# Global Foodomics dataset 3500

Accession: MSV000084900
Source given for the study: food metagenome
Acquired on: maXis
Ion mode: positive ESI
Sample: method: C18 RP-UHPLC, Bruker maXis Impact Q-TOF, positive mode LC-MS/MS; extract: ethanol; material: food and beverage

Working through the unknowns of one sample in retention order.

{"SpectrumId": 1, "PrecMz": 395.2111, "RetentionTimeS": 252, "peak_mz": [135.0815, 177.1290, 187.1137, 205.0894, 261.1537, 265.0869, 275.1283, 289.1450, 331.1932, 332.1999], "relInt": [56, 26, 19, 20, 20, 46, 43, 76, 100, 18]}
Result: Mass differences fit CH2O2 + H2O to 331.1932. Low-mass fragments fit 135.0815 C9H11O+. Formula: undetermined. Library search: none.

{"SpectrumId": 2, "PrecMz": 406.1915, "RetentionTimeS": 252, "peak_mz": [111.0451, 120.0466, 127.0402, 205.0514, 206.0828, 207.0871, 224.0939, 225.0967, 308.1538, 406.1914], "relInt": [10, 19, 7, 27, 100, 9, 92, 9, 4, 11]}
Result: Low-mass fragments fit 111.0451 C6H7O2+. Formula: undetermined. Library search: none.

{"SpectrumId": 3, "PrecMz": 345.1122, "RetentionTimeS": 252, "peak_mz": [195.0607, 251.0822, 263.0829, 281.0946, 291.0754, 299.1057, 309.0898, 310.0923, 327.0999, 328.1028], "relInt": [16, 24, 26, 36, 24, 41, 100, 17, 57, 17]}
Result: Mass differences fit 2 H2O to 309.0898, CH2O2 to 299.1057, CH2O2 + H2O to 281.0946. Tentative formulas, best first: C14H21N2O6S+ (score 0.15, explains 91%). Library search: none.

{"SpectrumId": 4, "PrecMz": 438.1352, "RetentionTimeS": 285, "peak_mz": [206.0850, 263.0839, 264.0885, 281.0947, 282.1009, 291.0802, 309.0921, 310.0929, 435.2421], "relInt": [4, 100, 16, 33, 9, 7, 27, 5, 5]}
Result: Mass differences fit C5H7NO3 to 309.0921. Tentative formulas, best first: C19H24N3O7S+ (score 0.22, explains 94%). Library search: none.

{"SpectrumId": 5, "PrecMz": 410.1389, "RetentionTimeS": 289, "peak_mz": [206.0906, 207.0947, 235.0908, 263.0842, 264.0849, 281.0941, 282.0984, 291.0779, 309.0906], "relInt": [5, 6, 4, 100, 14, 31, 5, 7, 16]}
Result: Tentative formulas, best first: C18H24N3O6S+ (score 0.20, explains 100%). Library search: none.

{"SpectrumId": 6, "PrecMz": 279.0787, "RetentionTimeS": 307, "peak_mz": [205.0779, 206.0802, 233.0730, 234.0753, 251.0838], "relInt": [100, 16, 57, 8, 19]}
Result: Mass differences fit CO to 251.0838, CH2O2 to 233.0730, C2H2O3 to 205.0779. Tentative formulas, best first: C13H15N2O3S+ (score 0.74, explains 83%); C15H16ClO3+ (score 0.24, explains 71%). The first would be C13H14N2O3S as [M+H]+. Assuming C13H15N2O3S+: fragment formulas: 251.0838 C12H15N2O2S+, 233.0730 C12H13N2OS+, 205.0779 C11H13N2S+. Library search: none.

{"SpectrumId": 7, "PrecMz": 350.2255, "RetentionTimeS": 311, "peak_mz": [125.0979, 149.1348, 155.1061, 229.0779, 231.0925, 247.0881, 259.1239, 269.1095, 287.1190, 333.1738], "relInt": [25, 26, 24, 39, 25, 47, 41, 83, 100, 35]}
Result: Formula: undetermined. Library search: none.

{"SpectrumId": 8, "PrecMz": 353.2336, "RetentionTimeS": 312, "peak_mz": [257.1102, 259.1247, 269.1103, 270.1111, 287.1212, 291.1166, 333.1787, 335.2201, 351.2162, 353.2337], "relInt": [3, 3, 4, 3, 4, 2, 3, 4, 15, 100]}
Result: Tentative formulas, best first: C20H33O5+ (score 0.21, explains 30%). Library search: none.

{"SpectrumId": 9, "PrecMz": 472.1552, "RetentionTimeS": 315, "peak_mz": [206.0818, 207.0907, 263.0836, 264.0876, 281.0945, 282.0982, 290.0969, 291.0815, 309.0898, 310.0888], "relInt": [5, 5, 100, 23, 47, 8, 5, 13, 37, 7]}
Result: Tentative formulas, best first: C23H26N3O6S+ (score 0.08, explains 100%). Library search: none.

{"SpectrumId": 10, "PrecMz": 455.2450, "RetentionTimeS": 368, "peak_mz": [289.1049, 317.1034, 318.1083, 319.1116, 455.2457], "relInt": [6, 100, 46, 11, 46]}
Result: Tentative formulas, best first: C27H35O6+ (score 0.64, explains 84%). Assuming C27H35O6+: peaks explained: 317.1034 C17H17O6+, 289.1049 C16H17O5+. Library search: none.

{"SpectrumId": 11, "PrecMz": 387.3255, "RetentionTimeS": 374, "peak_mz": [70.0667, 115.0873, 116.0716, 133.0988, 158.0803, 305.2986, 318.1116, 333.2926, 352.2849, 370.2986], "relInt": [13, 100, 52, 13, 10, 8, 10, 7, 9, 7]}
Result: Low-mass fragments fit 116.0716 C5H10NO2+, 115.0873 C5H11N2O+. Formula: undetermined. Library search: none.

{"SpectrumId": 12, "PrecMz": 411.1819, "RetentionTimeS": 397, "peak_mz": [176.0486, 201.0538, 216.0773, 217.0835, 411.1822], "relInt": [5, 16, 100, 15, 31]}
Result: Tentative formulas, best first: C25H23N4O2+ (score 0.20, explains 100%). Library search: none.

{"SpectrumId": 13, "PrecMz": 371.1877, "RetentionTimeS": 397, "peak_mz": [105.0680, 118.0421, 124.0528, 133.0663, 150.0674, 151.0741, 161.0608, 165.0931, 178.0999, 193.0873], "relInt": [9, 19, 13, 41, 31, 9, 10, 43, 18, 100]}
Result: [M+H-H2O]+ of C22H28O6; best candidate, uncertain: C=CCc1cc(OC)c(OC(C)C(O)c2ccc(OC)c(OC)c2)c(OC)c1.
Possible structures for C22H28O6 [M+H-H2O]+ (probability): C=CCc1cc(OC)c(OC(C)C(O)c2ccc(OC)c(OC)c2)c(OC)c1, p=0.55 | C=CCc1cc(OC)c(OC(C)C(OC)c2ccc(O)c(OC)c2)c(OC)c1, p=0.11 | not listed, p=0.34
Fragment ions: 118.0421 = C8H6O+• | 124.0528 = C7H8O2+• | 150.0674 = C9H10O2+• | 151.0741 = C9H11O2+ | 161.0608 = C10H9O2+ | 178.0999 = C11H14O2+• | 193.0873 = C11H13O3+

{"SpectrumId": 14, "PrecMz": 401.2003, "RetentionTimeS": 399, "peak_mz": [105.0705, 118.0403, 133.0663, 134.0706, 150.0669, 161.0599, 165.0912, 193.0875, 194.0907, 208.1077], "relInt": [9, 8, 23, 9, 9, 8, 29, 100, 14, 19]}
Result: Low-mass fragments fit 105.0705 C8H9+. Tentative formulas, best first: C21H29N4O2S+ (score 0.13, explains 93%). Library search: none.

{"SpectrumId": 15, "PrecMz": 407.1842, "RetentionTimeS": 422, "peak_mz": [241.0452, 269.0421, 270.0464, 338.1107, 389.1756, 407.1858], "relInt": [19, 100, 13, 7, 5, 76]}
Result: Ion formula C25H27O5+; adduct and structure open. This scan alone may not settle the call.
